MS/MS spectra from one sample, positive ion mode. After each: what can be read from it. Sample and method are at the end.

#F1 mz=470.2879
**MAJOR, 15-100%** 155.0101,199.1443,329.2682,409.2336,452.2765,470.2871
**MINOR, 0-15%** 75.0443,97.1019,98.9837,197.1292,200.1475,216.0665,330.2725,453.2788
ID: The ion is C21H45NO8P+. A better scan would help confirm this. Retention time: 640 s.

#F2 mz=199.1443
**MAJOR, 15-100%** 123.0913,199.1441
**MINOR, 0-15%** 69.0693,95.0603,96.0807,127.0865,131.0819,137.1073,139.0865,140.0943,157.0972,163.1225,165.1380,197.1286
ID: Fragment formulas: 163.1225 C10H15N2+, 139.0865 C7H11N2O+, 123.0913 C7H11N2+, 95.0603 C5H7N2+. Likely formula C10H18N2O2 ([M+H]+, ion C10H19N2O2+). (p = 0.84). Retention time: 642 s.
Possible structures for C10H18N2O2 [M+H]+ (probability): Cc1c(C(C)C)n(O)c(C(C)C)[n+]1[O-], p=7%; CC1CC(=NO)C(C(C)C)CC1=NO, p=4%; other, p=89%

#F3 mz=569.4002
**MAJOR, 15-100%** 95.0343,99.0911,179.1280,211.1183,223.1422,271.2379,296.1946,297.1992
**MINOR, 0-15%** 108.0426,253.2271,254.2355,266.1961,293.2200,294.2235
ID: Fragment formulas: 253.2271 C15H29N2O+, 223.1422 C10H20N2NaO2+, 99.0911 C5H11N2+. Tentative composition C26H54N6NaO6+. (p = 0.76). Retention time: 646 s.

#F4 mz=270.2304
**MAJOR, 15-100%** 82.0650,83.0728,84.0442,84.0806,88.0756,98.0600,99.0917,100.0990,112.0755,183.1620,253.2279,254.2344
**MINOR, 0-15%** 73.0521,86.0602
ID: Low-mass fragments fit 99.0917 C5H11N2+. Retention time: 651 s.

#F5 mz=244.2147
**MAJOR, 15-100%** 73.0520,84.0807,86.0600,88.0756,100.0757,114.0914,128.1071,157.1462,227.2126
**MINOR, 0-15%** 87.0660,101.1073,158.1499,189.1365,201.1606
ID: Formula candidates: C11H26N5O+ 0.18. Low-mass fragments fit 101.1073 C5H13N2+. Retention time: 653 s.

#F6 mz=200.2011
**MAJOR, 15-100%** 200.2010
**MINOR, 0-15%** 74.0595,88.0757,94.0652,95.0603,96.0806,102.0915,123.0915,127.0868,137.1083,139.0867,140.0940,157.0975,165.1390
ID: Main product ions: 102.0915 C5H12NO+, 96.0806 C6H10N+, 88.0757 C4H10NO+, 74.0595 C3H8NO+. Likely Dodecanamide, CCCCCCCCCCCC(N)=O or a close isomer (C12H25NO, [M+H]+). Retention time: 658 s.

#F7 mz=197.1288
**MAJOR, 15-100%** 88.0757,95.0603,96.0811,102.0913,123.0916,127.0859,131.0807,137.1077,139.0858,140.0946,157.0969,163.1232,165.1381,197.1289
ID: The ion is C10H17N2O2+. (p = 0.99). Retention time: 658 s.

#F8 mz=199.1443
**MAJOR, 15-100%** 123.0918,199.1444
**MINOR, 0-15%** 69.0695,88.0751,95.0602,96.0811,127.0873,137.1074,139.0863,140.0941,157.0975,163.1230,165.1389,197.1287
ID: Fragments: 163.1230 C10H15N2+, 157.0975 C7H13N2O2+, 139.0863 C7H11N2O+, 127.0873 C6H11N2O+, 123.0918 C7H11N2+, 95.0602 C5H7N2+. Tentative composition C10H19N2O2+. (p = 0.76). Retention time: 663 s.

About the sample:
Sample origin: Burkholderia cenocepacia
Instrument: impact II
Sample: extract: ethyl acetate; medium: M9 minimal medium; genotype: wild type; method: positive mode, impact II; strain: K56-2
Data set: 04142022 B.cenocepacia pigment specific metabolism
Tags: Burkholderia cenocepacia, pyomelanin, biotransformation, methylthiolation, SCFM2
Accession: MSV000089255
